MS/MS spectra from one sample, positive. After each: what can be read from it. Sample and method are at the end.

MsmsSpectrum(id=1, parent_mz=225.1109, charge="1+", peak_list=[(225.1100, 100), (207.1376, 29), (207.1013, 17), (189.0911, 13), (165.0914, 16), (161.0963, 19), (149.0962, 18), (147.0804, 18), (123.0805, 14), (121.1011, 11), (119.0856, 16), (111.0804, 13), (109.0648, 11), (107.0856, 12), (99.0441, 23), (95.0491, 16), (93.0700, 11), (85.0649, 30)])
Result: Neutral losses: H2O to 207.1013, 2 H2O to 189.0911, CH2O2 + H2O to 161.0963, C5H8O4 to 93.0700. By mass alone: 149.0962 C10H13O+, 119.0856 C9H11+, 107.0856 C8H11+, 99.0441 C5H7O2+, 93.0700 C7H9+, 85.0649 C5H9O+. RT = 1.7 min

MsmsSpectrum(id=2, parent_mz=202.1800, charge="1+", peak_list=[(202.1802, 37, "precursor"), (183.1019, 20), (167.0703, 28), (156.1384, 18, "C9H18NO+"), (153.0910, 18), (139.0753, 84), (123.1169, 29, "C9H15+"), (111.0805, 23, "C7H11O+"), (107.0856, 29, "C8H11+"), (99.0805, 21, "C6H11O+"), (99.0441, 47, "C5H7O2+"), (97.0648, 41, "C6H9O+"), (95.0856, 31, "C7H11+"), (93.0699, 31, "C7H9+"), (83.0857, 24, "C6H11+"), (81.0701, 29, "C6H9+"), (71.0494, 21, "C4H7O+"), (62.0605, 100)])
Result: Ion formula probably C11H24NO2+. Confidence 0.81. RT = 1.7 min

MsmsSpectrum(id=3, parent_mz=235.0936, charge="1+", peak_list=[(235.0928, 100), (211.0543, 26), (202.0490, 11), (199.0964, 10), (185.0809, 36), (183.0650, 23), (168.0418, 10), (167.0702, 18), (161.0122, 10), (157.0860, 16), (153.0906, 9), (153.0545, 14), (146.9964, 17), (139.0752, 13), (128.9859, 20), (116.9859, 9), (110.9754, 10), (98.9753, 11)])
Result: By mass alone: 157.0860 C8H13O3+. RT = 1.7 min

MsmsSpectrum(id=4, parent_mz=392.1917, charge="1+", peak_list=[(309.2568, 4), (214.1160, 4), (213.1120, 100, "C11H17O4+"), (195.1015, 44, "C11H15O3+"), (185.0807, 15, "C9H13O4+"), (167.0702, 80, "C9H11O3+"), (167.0339, 11, "C8H7O4+"), (163.0754, 44, "C10H11O2+"), (153.0545, 3), (150.0266, 12), (149.0600, 5, "C9H9O2+"), (149.0233, 98, "C8H5O3+"), (137.0598, 11, "C8H9O2+"), (135.0805, 8), (107.0490, 11, "C7H7O+"), (85.0285, 4, "C4H5O2+"), (71.0858, 15, "C5H11+"), (57.0704, 11, "C4H9+")])
Result: [M+NH4]+ of C17H26O9; a weak lead is Dihydrosyringin, COc1cc(CCCO)cc(OC)c1OC1OC(CO)C(O)C(O)C1O or something close to it. Likely class: Organooxygen compounds. Confidence 0.61. RT = 1.7 min.
Structure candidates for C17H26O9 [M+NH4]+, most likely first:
  Dihydrosyringin, COc1cc(CCCO)cc(OC)c1OC1OC(CO)C(O)C(O)C1O 61%
  none of these 39%

MsmsSpectrum(id=5, parent_mz=203.1279, charge="1+", peak_list=[(171.1013, 8, "C9H15O3+"), (167.1066, 12, "C10H15O2+"), (167.0703, 28), (156.1385, 9), (153.0910, 17, "C9H13O2+"), (139.0753, 100, "C8H11O2+"), (125.0959, 8), (121.1011, 12), (111.0804, 21, "C7H11O+"), (109.1012, 9, "C8H13+"), (107.0855, 28, "C8H11+"), (95.0854, 8, "C7H11+"), (93.0699, 18, "C7H9+"), (83.0857, 13, "C6H11+"), (81.0700, 11, "C6H9+"), (79.0544, 9, "C6H7+"), (67.0545, 9, "C5H7+"), (62.0604, 16)])
Result: [M+H]+ of C10H18O4; a weak lead is Sebacic acid, O=C(O)CCCCCCCCC(=O)O or something close to it. Confidence 0.50. RT = 1.7 min.
Structure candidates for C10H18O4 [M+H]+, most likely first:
  Sebacic acid, O=C(O)CCCCCCCCC(=O)O 42%
  none of these 58%

MsmsSpectrum(id=6, parent_mz=343.1017, charge="1+", peak_list=[(211.1447, 6), (199.0601, 4, "C9H11O5+"), (182.0532, 5), (181.0495, 100, "C9H9O4+"), (171.0655, 3), (155.0705, 7, "C8H11O3+"), (147.0441, 5, "C9H7O2+"), (140.0468, 7), (133.0861, 3), (127.0393, 4), (123.0439, 3), (109.0284, 4), (99.0439, 3), (97.0284, 6, "C5H5O2+"), (89.0596, 4, "C4H9O2+"), (85.0286, 5, "C4H5O2+"), (81.0337, 5, "C5H5O+"), (69.0338, 4)])
Result: [M+H-H2O]+ of C15H20O10; a weak lead is COc1cc(C(=O)OCC2OC(O)C(O)C(O)C2O)cc(OC)c1O or something close to it. Confidence 0.57. RT = 1.7 min.
Structure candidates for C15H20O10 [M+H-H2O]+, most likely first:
  COc1cc(C(=O)OCC2OC(O)C(O)C(O)C2O)cc(OC)c1O 57%
  Benzoic acid + 1O, 2MeO, O-Hex, COc1cc(C(=O)OC2OC(CO)C(O)C(O)C2O)cc(OC)c1O 5%
  none of these 38%

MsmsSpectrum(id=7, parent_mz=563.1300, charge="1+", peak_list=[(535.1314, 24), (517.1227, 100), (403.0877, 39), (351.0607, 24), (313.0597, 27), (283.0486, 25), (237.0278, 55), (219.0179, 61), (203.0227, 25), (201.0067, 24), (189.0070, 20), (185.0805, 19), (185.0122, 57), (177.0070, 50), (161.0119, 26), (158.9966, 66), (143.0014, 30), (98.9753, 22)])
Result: Ranked ion formulas (unconfirmed): C19H33O15P2+ (score 0.13, explains 96%). RT = 1.7 min

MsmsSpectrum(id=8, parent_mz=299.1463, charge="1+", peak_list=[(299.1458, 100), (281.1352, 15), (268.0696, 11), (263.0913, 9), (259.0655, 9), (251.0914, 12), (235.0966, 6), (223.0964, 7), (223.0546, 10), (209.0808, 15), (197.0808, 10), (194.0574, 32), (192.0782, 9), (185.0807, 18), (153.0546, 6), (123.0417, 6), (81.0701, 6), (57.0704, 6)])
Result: The ion is C13H24NaO6+. A better scan would help confirm this. RT = 1.7 min

MsmsSpectrum(id=9, parent_mz=344.2285, charge="1+", peak_list=[(327.2009, 31, "C14H31O8+"), (327.0875, 3), (283.1750, 3), (221.1385, 3), (217.0385, 8), (211.0754, 7), (193.0494, 17), (182.0529, 12), (181.0495, 41), (177.1121, 18, "C8H17O4+ (*CCOCCOCCOCCO)"), (165.0546, 9, "C9H9O3+"), (163.0390, 3), (147.0442, 4, "C9H7O2+"), (140.0467, 3), (133.0859, 69), (123.0440, 13, "C7H7O2+"), (89.0598, 100, "C4H9O2+ (*CCOCCO)"), (87.0441, 3)])
Result: [M+NH4]+ of C14H30O8, probably heptaethylene glycol, OCCOCCOCCOCCOCCOCCOCCO. Confidence 0.79. RT = 1.8 min.
Structure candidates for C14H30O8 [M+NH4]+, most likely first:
  heptaethylene glycol, OCCOCCOCCOCCOCCOCCOCCO 79%
  none of these 21%

MsmsSpectrum(id=10, parent_mz=237.1099, charge="1+", peak_list=[(235.0489, 35), (221.1142, 44), (217.0384, 100), (199.0275, 32), (179.1066, 23, "C11H15O2+"), (163.0752, 15, "C10H11O2+"), (135.0802, 16), (133.1010, 22), (123.0806, 22), (111.0805, 31, "C7H11O+"), (109.0647, 21, "C7H9O+"), (107.0857, 18, "C8H11+"), (99.0441, 27, "C5H7O2+"), (95.0491, 18, "C6H7O+"), (93.0699, 16, "C7H9+"), (89.0598, 27, "C4H9O2+"), (81.0700, 17, "C6H9+"), (71.0494, 17, "C4H7O+")])
Result: C11H18NaO4+; most likely C11H18O4 as [M+Na]+. No structure assigned. This ion alone may not settle the call. Confidence 0.74. RT = 1.8 min

MsmsSpectrum(id=11, parent_mz=157.1226, charge="1+", peak_list=[(139.1116, 30, "C9H15O+"), (139.0754, 49), (125.0025, 100), (121.1012, 60), (111.0805, 86, "C7H11O+"), (106.9919, 32), (99.0804, 38, "C6H11O+"), (97.0648, 96, "C6H9O+"), (97.0076, 33), (95.0857, 32, "C7H11+"), (93.0700, 43, "C7H9+"), (83.0857, 29, "C6H11+"), (83.0493, 20, "C5H7O+"), (81.0701, 22, "C6H9+"), (71.0495, 69, "C4H7O+"), (69.0702, 81, "C5H9+"), (56.9653, 78), (55.0548, 34, "C4H7+")])
Result: C9H17O2+; most likely C9H16O2 as [M+H]+. No structure assigned. Confidence 0.94. RT = 1.8 min

MsmsSpectrum(id=12, parent_mz=316.2113, charge="1+", peak_list=[(316.2115, 40, "precursor"), (263.0911, 3), (209.0808, 6), (197.0807, 5), (194.0573, 8), (128.1069, 4), (123.1168, 22, "C9H15+"), (115.0389, 5, "C5H7O3+"), (102.0914, 100, "C5H12NO+"), (81.0700, 5, "C6H9+"), (62.0604, 6, "C2H8NO+")])
Result: C16H30NO5+; most likely C16H29NO5 as [M+H]+. No structure assigned. Confidence 0.89. RT = 1.8 min.
Structure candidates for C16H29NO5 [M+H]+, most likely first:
  COC(=O)CCC(=O)OCCN1C(C)(C)CC(O)CC1(C)C 11%
  CC1(C)CC(OC(=O)CCCC(=O)O)CC(C)(C)N1CCO (in silico) 3%
  COC(=O)CCC(=O)OC1CC(C)(C)N(CCO)C(C)(C)C1 (in silico) 3%
  none of these 83%

MsmsSpectrum(id=13, parent_mz=223.0945, charge="1+", peak_list=[(223.0944, 100, "precursor"), (205.1220, 9), (205.0845, 8, "C10H14NaO3+"), (165.0910, 13, "C10H13O2+"), (163.1118, 9), (163.0755, 6, "C10H11O2+"), (151.0755, 7, "C9H11O2+"), (145.1010, 5), (137.0962, 5, "C9H13O+"), (135.0805, 6), (123.0804, 14), (109.0650, 6, "C7H9O+"), (107.0854, 5, "C8H11+"), (99.0441, 17, "C5H7O2+"), (95.0856, 5, "C7H11+"), (95.0490, 9, "C6H7O+"), (81.0701, 5, "C6H9+"), (71.0495, 5, "C4H7O+")])
Result: C10H16NaO4+; most likely C10H16O4 as [M+Na]+. No structure assigned. Confidence 0.80. RT = 1.8 min

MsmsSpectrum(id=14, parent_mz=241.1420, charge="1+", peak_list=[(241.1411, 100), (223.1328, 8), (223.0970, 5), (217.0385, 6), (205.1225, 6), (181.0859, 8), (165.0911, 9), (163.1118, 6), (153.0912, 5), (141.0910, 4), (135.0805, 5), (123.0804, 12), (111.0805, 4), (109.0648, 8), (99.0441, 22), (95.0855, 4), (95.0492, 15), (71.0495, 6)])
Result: Neutral losses: H2O to 223.1328, C6H10O4 to 95.0855. Ranked ion formulas (unconfirmed): C13H21O4+ (score 0.77, explains 87%). Under C13H21O4+: fragment formulas: 223.1328 C13H19O3+, 205.1225 C13H17O2+, 181.0859 C10H13O3+, 165.0911 C10H13O2+, 163.1118 C11H15O+, 153.0912 C9H13O2+, 141.0910 C8H13O2+, 111.0805 C7H11O+, 109.0648 C7H9O+, 99.0441 C5H7O2+, 95.0855 C7H11+, 95.0492 C6H7O+, 71.0495 C4H7O+. RT = 1.8 min

MsmsSpectrum(id=15, parent_mz=274.2006, charge="1+", peak_list=[(274.2002, 22, "precursor"), (239.1282, 12), (239.0914, 12), (221.1164, 16), (211.1327, 74, "C12H19O3+"), (193.1218, 15, "C12H17O2+"), (179.0704, 14), (169.1225, 27, "C10H17O2+"), (153.0911, 100), (151.1116, 22), (135.0805, 19), (123.0804, 12), (109.0649, 35, "C7H9O+"), (101.0598, 21, "C5H9O2+"), (99.0441, 46, "C5H7O2+"), (95.0856, 13, "C7H11+"), (95.0492, 51, "C6H7O+"), (58.0656, 27)])
Result: The ion is C14H28NO4+. A better scan would help confirm this. Confidence 0.95. RT = 1.8 min

MsmsSpectrum(id=16, parent_mz=317.1228, charge="1+", peak_list=[(281.1015, 15, "C14H17O6+"), (263.0911, 28, "C14H15O5+"), (251.0912, 14, "C13H15O5+"), (235.0964, 11, "C13H15O4+"), (227.0914, 11, "C11H15O5+"), (221.0808, 10, "C12H13O4+"), (209.0808, 52, "C11H13O4+"), (197.0808, 52, "C10H13O4+"), (194.0573, 77, "C10H10O4+•"), (185.0808, 20, "C9H13O4+"), (182.0573, 21, "C9H10O4+•"), (178.0624, 14, "C10H10O3+•"), (170.0575, 9), (167.0703, 19, "C9H11O3+"), (123.1168, 22, "C9H15+"), (115.0389, 9, "C5H7O3+"), (102.0913, 100), (81.0336, 15, "C5H5O+")])
Result: C14H21O8+; most likely C14H20O8 as [M+H]+. No structure assigned. Confidence 0.95. RT = 1.8 min

MsmsSpectrum(id=17, parent_mz=207.1379, charge="1+", peak_list=[(207.1379, 92, "precursor"), (189.1273, 21, "C13H17O+"), (161.0962, 13, "C11H13O+"), (149.0961, 100, "C10H13O+"), (147.1168, 32, "C11H15+"), (147.0803, 14, "C10H11O+"), (145.1012, 18, "C11H13+"), (143.9968, 17), (123.1168, 75, "C9H15+"), (123.0805, 15), (121.1012, 17), (119.0855, 25, "C9H11+"), (109.1012, 16, "C8H13+"), (109.0647, 11, "C7H9O+"), (107.0855, 22, "C8H11+"), (105.0699, 22, "C8H9+"), (85.0285, 81, "C4H5O2+"), (84.9598, 37)])
Result: C13H19O2+; most likely C13H18O2 as [M+H]+. No structure assigned. Confidence 0.87. RT = 1.9 min

MsmsSpectrum(id=18, parent_mz=267.1204, charge="1+", peak_list=[(267.1199, 100, "precursor"), (249.1478, 8), (243.0539, 6), (231.1375, 4), (209.1173, 11, "C12H17O3+"), (207.1378, 3), (191.1067, 5, "C12H15O2+"), (189.1274, 4), (167.1068, 4, "C10H15O2+"), (149.0961, 5, "C10H13O+"), (125.0598, 3, "C7H9O2+"), (123.0804, 4), (121.1011, 3), (111.0805, 3, "C7H11O+"), (109.0647, 4, "C7H9O+"), (101.0598, 3, "C5H9O2+"), (99.0441, 6, "C5H7O2+"), (95.0491, 2, "C6H7O+")])
Result: C12H20NaO5+; most likely C12H20O5 as [M+Na]+. No structure assigned. Confidence 0.86. RT = 1.9 min

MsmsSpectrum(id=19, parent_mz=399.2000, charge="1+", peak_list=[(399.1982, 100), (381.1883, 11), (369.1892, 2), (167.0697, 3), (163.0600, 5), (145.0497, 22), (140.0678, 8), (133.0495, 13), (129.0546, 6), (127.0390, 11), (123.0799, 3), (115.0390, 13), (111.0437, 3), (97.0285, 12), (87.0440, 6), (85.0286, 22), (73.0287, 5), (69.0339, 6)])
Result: Neutral losses: CH2O to 369.1892. Ranked ion formulas (unconfirmed): C20H31O8+ (score 0.86, explains 88%); C18H32NaO8+ (score 0.08, explains 95%). Top candidate: [M+H]+ of C20H30O8. Under C20H31O8+: peaks explained: 369.1892 C19H29O7+, 167.0697 C9H11O3+, 163.0600 C6H11O5+, 145.0497 C6H9O4+, 133.0495 C5H9O4+, 129.0546 C6H9O3+, 127.0390 C6H7O3+, 115.0390 C5H7O3+, 111.0437 C6H7O2+, 97.0285 C5H5O2+, 87.0440 C4H7O2+, 85.0286 C4H5O2+, 73.0287 C3H5O2+, 69.0339 C4H5O+. RT = 1.9 min

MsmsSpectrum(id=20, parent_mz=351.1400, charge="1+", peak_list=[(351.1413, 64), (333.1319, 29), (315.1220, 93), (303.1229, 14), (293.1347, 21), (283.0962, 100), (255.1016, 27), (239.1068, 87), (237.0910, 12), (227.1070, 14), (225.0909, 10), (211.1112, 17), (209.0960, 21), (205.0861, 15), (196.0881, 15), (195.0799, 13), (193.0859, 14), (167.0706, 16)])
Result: No confident match or formula. RT = 1.9 min

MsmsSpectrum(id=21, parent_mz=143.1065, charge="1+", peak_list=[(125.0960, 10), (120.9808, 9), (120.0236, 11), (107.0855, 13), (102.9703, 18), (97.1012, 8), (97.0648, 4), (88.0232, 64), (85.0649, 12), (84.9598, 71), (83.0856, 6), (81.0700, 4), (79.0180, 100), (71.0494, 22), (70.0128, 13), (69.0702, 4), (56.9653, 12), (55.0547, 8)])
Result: C8H15O2+; most likely C8H14O2 as [M+H]+. No structure assigned. Much of the strong signal is not assigned to this ion. RT = 2.0 min

MsmsSpectrum(id=22, parent_mz=304.2108, charge="1+", peak_list=[(304.2130, 40, "precursor"), (269.1380, 57), (259.1546, 37, "C13H23O5+"), (251.1275, 75), (241.1431, 59, "C13H21O4+"), (233.1173, 41), (223.1329, 100, "C13H19O3+"), (205.1225, 57, "C13H17O2+"), (183.1020, 42), (165.0911, 34, "C10H13O2+"), (163.1120, 37, "C11H15O+"), (141.0910, 35, "C8H13O2+"), (123.0806, 47), (111.0804, 41, "C7H11O+"), (109.0648, 35, "C7H9O+"), (99.0441, 79, "C5H7O2+"), (97.0647, 36, "C6H9O+"), (95.0492, 35, "C6H7O+")])
Result: Ion formula probably C15H30NO5+. A better scan would help confirm this. Confidence 0.86. RT = 2.0 min

MsmsSpectrum(id=23, parent_mz=197.1167, charge="1+", peak_list=[(197.1158, 30, "precursor"), (179.1064, 43, "C11H15O2+"), (179.0704, 60), (151.1119, 30, "C10H15O+"), (151.0753, 44, "C9H11O2+"), (151.0391, 100), (137.0961, 44, "C9H13O+"), (133.1012, 50), (125.0597, 37, "C7H9O2+"), (123.0804, 28), (119.0855, 31, "C9H11+"), (109.1013, 37, "C8H13+"), (109.0649, 30, "C7H9O+"), (99.0441, 23, "C5H7O2+"), (95.0491, 27, "C6H7O+"), (93.0700, 31, "C7H9+"), (81.0700, 24, "C6H9+"), (73.0287, 27, "C3H5O2+")])
Result: The ion is C11H17O3+. Confidence 1.00. RT = 2.0 min

MsmsSpectrum(id=24, parent_mz=346.2226, charge="1+", peak_list=[(300.1198, 18), (299.1161, 28), (283.1533, 82, "C15H23O5+"), (281.1056, 18), (265.1432, 100, "C15H21O4+"), (247.1339, 28, "C15H19O3+"), (185.0817, 34, "C9H13O4+"), (183.1017, 24, "C10H15O3+"), (165.0912, 21, "C10H13O2+"), (153.0543, 20, "C8H9O3+"), (151.0756, 18, "C9H11O2+"), (125.0598, 17, "C7H9O2+"), (123.0803, 22), (123.0440, 25, "C7H7O2+"), (121.1011, 40), (109.0649, 26, "C7H9O+"), (99.0442, 37, "C5H7O2+"), (95.0490, 29, "C6H7O+")])
Result: Ion formula probably C17H32NO6+. Confidence 0.59. RT = 2.0 min

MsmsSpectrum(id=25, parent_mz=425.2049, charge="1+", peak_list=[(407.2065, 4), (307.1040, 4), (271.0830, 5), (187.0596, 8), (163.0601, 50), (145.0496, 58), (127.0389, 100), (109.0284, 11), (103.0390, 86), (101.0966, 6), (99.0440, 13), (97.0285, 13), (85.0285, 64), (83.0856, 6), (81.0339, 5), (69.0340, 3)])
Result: By mass alone: 103.0390 C4H7O3+, 101.0966 C6H13O+, 97.0285 C5H5O2+, 85.0285 C4H5O2+, 83.0856 C6H11+. RT = 2.0 min

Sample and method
Source: Homo sapiens
Mass spectrometer: Q Exactive
Preparation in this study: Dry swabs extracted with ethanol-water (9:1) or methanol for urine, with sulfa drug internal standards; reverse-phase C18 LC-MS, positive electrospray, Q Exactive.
Sample: extract: ethanol-water (9:1); method: C18 positive ESI, Q Exactive; material: anal region; clinical group: healthy
Data set: Amerindians UrbanizationGradient
Tags: feces, urine, skin, urban
